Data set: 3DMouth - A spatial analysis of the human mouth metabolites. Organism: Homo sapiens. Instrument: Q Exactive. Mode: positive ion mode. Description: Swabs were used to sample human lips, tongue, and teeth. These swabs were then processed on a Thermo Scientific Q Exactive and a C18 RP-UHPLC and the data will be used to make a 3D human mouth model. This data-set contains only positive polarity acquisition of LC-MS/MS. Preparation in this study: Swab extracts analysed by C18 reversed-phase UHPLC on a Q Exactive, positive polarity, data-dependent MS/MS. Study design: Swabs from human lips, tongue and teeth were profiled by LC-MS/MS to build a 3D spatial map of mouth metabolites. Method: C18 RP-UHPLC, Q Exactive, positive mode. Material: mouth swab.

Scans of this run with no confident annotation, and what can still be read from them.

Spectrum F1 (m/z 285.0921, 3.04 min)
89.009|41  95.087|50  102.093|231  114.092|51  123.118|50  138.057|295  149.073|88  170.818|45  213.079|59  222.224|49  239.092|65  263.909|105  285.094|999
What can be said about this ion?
By mass alone: 138.057 C7H8NO2+, 123.118 C9H15+, 102.093 C5H12NO+, 95.087 C7H11+. No confident formula. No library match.

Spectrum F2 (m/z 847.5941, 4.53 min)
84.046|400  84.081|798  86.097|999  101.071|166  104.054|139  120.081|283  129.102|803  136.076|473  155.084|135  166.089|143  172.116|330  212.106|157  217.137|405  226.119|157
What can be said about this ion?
By mass alone: 101.071 C4H9N2O+, 86.097 C5H12N+, 84.081 C5H10N+, 84.046 C4H6NO+. No confident formula. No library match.

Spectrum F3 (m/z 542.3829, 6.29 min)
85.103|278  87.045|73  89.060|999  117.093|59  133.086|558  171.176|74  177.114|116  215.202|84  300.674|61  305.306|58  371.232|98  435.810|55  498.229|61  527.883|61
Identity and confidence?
By mass alone: 117.093 C6H13O2+, 89.060 C4H9O2+, 87.045 C4H7O2+, 85.103 C6H13+. Ranked ion formulas (unconfirmed): C28H52N3O7+ 0.11. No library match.
